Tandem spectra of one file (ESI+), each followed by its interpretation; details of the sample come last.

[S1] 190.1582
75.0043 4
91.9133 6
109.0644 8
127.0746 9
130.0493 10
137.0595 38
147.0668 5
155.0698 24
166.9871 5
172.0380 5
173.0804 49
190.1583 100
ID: No confident match or formula. Elutes at 155 s.

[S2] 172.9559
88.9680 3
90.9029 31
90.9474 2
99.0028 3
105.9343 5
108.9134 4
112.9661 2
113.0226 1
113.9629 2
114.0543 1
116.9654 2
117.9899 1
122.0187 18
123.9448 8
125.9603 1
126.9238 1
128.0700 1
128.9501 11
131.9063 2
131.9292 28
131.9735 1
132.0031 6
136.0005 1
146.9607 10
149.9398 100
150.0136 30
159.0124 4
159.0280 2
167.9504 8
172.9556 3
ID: Reads as inorganic or metal-containing ion. Estimated probability 0.80. Elutes at 43 s.

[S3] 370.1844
201.0901 21 C13H13O2+
201.1263 10 C14H17O+
203.1061 8 C13H15O2+
211.1111 8 C15H15O+
213.0905 20
229.1211 10 C15H17O2+
231.1006 27
233.0440 8
243.1368 10 C16H19O2+
247.1312 19 C15H19O3+
257.0803 46 C15H13O4+
257.1160 10 C16H17O3+
259.0935 11
261.1109 11 C15H17O4+
261.1459 17
271.1320 11 C17H19O3+ loss of CH9NO4
273.1118 9 C16H17O4+ loss of C2H11NO3
275.0900 47 C15H15O5+ loss of C3H13NO2
275.1261 19 C16H19O4+ loss of C2H9NO3
285.0752 17
289.1059 32 C16H17O5+ loss of C2H11NO2
289.1419 44 C17H21O4+ loss of CH7NO3
299.1275 20 C18H19O4+ loss of H9NO3
303.0837 27
303.1179 15
307.1157 36 C16H19O6+ loss of C2H9NO
307.1522 23 C17H23O5+ loss of CH5NO2
317.1004 20
317.1372 42 C18H21O5+ loss of 2 H2O + NH3
317.1718 8
321.0950 9
335.1103 66
335.1478 87 C18H23O6+ loss of H2O + NH3
335.1842 10
353.1216 100
353.1583 40 C18H25O7+ loss of NH3
ID: C18H28NO7+; most likely C18H24O7 as [M+NH4]+. No structure assigned. Estimated probability 0.95. Elutes at 308 s.

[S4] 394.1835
95.0851 3
179.0334 4 C9H7O4+
199.1099 3
203.0688 3
211.1108 3
213.0888 3
231.0651 3
243.0652 8
255.1361 3
257.0795 3
267.1722 3
269.1527 4 C18H21O2+
271.0961 3
285.1459 4
289.0694 7
295.1306 3
295.1658 4
297.1471 11 C19H21O3+ loss of CH7NO4
299.1272 4
303.0853 3
313.1416 21 C19H21O4+ loss of CH7NO3
313.1744 5
317.0990 3
321.0951 12 C16H17O7+ loss of C4H11N
323.1606 3
331.1167 3
331.1526 12 C19H23O5+ loss of CH5NO2
331.1880 3
341.1364 41 C20H21O5+ loss of 2 H2O + NH3
341.1741 33
359.1142 4
359.1472 100 C20H23O6+ loss of H2O + NH3
359.1839 11
377.1552 22
377.1983 3
394.1848 4 C20H28NO7+ (precursor)
ID: C20H28NO7+; most likely C20H24O7 as [M+NH4]+. No structure assigned. Estimated probability 0.73. Elutes at 407 s.
Structure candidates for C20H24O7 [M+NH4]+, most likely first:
- Ailanthone, C=C1C(O)C2(O)OCC34C(CC5C(C)=CC(=O)C(O)C5(C)C23)OC(=O)CC14 (0.26)
- not listed (0.74)

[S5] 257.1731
79.0541 4 C6H7+
81.0697 4 C6H9+
83.0488 2 C5H7O+
83.0853 6 C6H11+
85.0648 2 C5H9O+
91.0538 7 C7H7+
93.0694 14 C7H9+
95.0852 23 C7H11+
97.0643 3 C6H9O+
97.1006 9 C7H13+
105.0696 8 C8H9+
107.0850 10 C8H11+
109.1006 16 C8H13+
111.0800 4 C7H11O+
119.0851 29 C9H11+
121.1009 9 C9H13+
123.0799 9 C8H11O+
123.1163 2 C9H15+
133.1003 14 C10H13+
135.0258 2
135.1162 3 C10H15+
137.0956 15 C9H13O+
143.0850 4 C11H11+
147.1162 8 C11H15+
149.1317 4 C11H17+
151.1479 8 C11H19+
153.0365 6
157.1005 2 C12H13+
161.1320 6 C12H17+ loss of C2H8O4
175.1474 48 C13H19+ loss of CH6O4
185.1313 15 C14H17+ loss of H8O4
193.1576 25 C13H21O+ loss of CH2O2 + H2O
203.1422 14 C14H19O+ loss of 3 H2O
221.1527 25 C14H21O2+ loss of 2 H2O
239.1633 9 C14H23O3+ loss of H2O
257.1735 100 C14H25O4+ (precursor)
ID: Tentatively the lipid FA 14:2;O2 (C14H24O4, [M+H]+). Estimated probability 0.66. Elutes at 516 s.

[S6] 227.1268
75.0691 6
81.0697 8 C6H9+
83.0853 100 C6H11+
84.9597 10
90.9763 30
93.0696 7 C7H9+
95.0849 23 C7H11+
97.1010 6 C7H13+
105.0820 6
107.0852 12 C8H11+
109.1008 29 C8H13+
121.1008 11 C9H13+
135.1161 9 C10H15+ loss of C2H4O4
149.1318 26 C11H17+ loss of CH2O4
151.1474 25
162.9715 6
163.1829 6
186.1844 8
188.8195 6
191.1784 23
ID: Tentatively 1,6-Bis(acryloyloxy)hexane, C=CC(=O)OCCCCCCOC(=O)C=C or a related isomer (C12H18O4, [M+H]+). Estimated probability 0.51. Elutes at 578 s.
Structure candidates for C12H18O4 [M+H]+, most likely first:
- 1,6-Bis(acryloyloxy)hexane, C=CC(=O)OCCCCCCOC(=O)C=C (0.44)
- (3-methyl-5-prop-2-enoyloxypentyl) prop-2-enoate, C=CC(=O)OCCC(C)CCOC(=O)C=C (0.08)
- 5-prop-2-enoyloxyhexyl prop-2-enoate, C=CC(=O)OCCCCC(C)OC(=O)C=C (0.04)
- 2-prop-2-enoyloxyhexyl prop-2-enoate, C=CC(=O)OCC(CCCC)OC(=O)C=C (0.04)
- not listed (0.40)

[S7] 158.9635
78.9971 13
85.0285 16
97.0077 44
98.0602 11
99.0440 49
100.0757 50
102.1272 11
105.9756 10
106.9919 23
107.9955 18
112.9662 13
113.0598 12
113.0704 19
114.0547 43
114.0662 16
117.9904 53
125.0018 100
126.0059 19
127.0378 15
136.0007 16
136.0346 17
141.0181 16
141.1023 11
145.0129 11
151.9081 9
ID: Neutral losses: HPO3 to 78.9971. Elutes at 38 s.

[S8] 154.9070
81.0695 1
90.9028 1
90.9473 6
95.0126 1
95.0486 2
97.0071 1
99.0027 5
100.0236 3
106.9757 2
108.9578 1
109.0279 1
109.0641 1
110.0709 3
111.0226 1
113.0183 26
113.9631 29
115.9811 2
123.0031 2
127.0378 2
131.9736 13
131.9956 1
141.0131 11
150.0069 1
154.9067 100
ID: Unknown. Elutes at 45 s.

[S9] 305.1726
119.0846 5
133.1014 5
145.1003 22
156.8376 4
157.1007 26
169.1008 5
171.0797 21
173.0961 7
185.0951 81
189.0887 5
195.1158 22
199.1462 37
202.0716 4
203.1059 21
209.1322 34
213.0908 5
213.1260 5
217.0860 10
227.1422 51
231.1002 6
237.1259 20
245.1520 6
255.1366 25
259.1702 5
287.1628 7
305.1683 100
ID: Small ions: 169.1008 C13H13+, 157.1007 C12H13+, 145.1003 C11H13+, 119.0846 C9H11+. Elutes at 565 s.

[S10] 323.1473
135.0799 8 C9H11O+
145.1001 9 C11H13+
147.1162 9 C11H15+
159.1162 8 C12H15+
161.0952 11 C11H13O+
171.0786 10
173.0953 11 C12H13O+
175.1121 8
187.1117 8 C13H15O+
189.0896 11 C12H13O2+
189.1268 7 C13H17O+
199.1116 9 C14H15O+
201.1262 8 C14H17O+
203.0683 11
203.1070 8
217.0850 24 C13H13O3+
217.1207 24 C14H17O2+
227.1065 11 C15H15O2+ loss of C2H8O4
231.1015 11 C14H15O3+ loss of C3H8O3
233.1172 8 C14H17O3+ loss of C3H6O3
235.0951 10 C13H15O4+ loss of C4H8O2
241.1223 10
245.0802 8 C14H13O4+ loss of C3H10O2
245.1158 31 C15H17O3+ loss of C2H6O3
259.0958 21 C15H15O4+ loss of C2H8O2
259.1319 31 C16H19O3+ loss of CH2O2 + H2O
263.0902 9 C14H15O5+ loss of C3H8O
263.1271 25 C15H19O4+ loss of C2H4O2
273.1116 10 C16H17O4+ loss of CH6O2
277.1079 9
277.1425 32 C16H21O4+ loss of CH2O2
287.0921 9
287.1268 36 C17H19O4+ loss of 2 H2O
305.1013 12
305.1361 31 C17H21O5+ loss of H2O
323.1472 100 C17H23O6+ (precursor)
ID: Ion formula C17H23O6+; adduct and structure open. A better scan would help confirm this. Estimated probability 0.97. Elutes at 317 s.

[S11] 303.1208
83.0855 1
187.1104 2
211.0377 1
211.0748 1
215.0334 4
215.0692 12 C13H11O3+ loss of C4H8O2
215.1051 2
221.0196 30
225.0902 1
229.0486 52 C13H9O4+ loss of C4H10O
229.0830 9
229.1219 1
233.1176 1
239.1427 1
241.1236 1
243.0638 9 C14H11O4+ loss of C3H8O
243.0997 8 C15H15O3+ loss of C2H4O2
243.1375 2
253.0839 1
257.1163 4 C16H17O3+ loss of CH2O2
257.1526 2
261.1112 4
271.0949 18 C16H15O4+ loss of CH4O
275.1258 1
285.1107 100 C17H17O4+ loss of H2O
285.1452 4
303.1210 22 C17H19O5+ (precursor)
ID: C17H19O5+; most likely C17H18O5 as [M+H]+. No structure assigned. Estimated probability 0.89. Elutes at 429 s.

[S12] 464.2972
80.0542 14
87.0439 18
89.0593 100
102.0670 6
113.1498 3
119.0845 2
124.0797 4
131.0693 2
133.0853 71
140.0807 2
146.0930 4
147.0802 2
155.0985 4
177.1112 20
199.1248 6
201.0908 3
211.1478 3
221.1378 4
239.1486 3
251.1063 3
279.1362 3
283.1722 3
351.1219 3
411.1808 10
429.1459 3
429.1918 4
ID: Formula candidates: C26H42NO6+ (63% of fragment height). Small ions: 133.0853 C6H13O3+, 89.0593 C4H9O2+, 87.0439 C4H7O2+. Commonly read as 133.0853 (polyethylene glycol unit), 89.0593 (polyethylene glycol unit), though other structures fit. Elutes at 363 s.

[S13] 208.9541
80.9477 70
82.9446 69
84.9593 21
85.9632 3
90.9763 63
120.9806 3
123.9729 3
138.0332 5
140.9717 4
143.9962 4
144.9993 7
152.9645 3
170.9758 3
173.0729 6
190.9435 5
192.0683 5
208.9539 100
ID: Reads as inorganic or metal-containing ion. Estimated probability 0.80. Elutes at 36 s.

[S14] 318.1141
91.0538 45 C7H7+
95.0849 2
99.0795 1
107.0850 3 C8H11+
113.0591 16 C6H9O2+
153.0906 6 C9H13O2+
162.0366 18 C9H8NS+
170.0591 3 C11H8NO+
174.0366 2 C10H8NS+
176.0520 11 C10H10NS+
177.0902 1
185.1161 2
193.8660 1
198.0539 22 C12H8NO2+
200.0524 3 C12H10NS+
201.0595 8 C12H11NS+•
202.0853 43 C12H12NO2+
206.0268 1
214.0677 2
215.0762 3
220.0418 40 C11H10NO2S+ loss of C6H10O
223.1682 2
230.0803 26 C13H12NO3+ loss of C4H8S
237.1900 1
241.0891 2
248.0355 9
248.0911 5
254.0982 10 C16H16NS+ loss of CH2O2 + H2O
256.1141 43 C16H18NS+ loss of CH2O3
262.0500 2
269.1735 13
277.1393 1
282.0935 2
300.0689 2
300.1033 59 C17H18NO2S+ loss of H2O
318.1145 100 C17H20NO3S+ (precursor)
ID: Ion formula probably C17H20NO3S+. Estimated probability 0.60. Elutes at 564 s.

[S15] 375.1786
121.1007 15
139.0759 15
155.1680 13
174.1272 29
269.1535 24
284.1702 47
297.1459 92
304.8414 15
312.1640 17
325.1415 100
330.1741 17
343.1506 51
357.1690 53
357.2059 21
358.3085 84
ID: C21H27O6+; most likely C21H26O6 as [M+H]+. No structure assigned. Elutes at 568 s.

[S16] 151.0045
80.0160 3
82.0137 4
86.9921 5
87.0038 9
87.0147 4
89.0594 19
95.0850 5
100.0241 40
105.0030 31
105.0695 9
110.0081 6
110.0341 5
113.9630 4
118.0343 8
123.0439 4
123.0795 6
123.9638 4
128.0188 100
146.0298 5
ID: No confident match or formula. Elutes at 104 s.

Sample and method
Source given for the study: environmental samples
Acquired on: Q Exactive
Preparation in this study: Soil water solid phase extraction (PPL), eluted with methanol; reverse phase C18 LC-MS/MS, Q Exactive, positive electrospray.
Extract: solid phase extraction (PPL), methanol
Setting: Amazon rain-forest soil
Method: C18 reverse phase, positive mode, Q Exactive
Material: soil dissolved organic matter
Dataset: Soil DOM
Keywords: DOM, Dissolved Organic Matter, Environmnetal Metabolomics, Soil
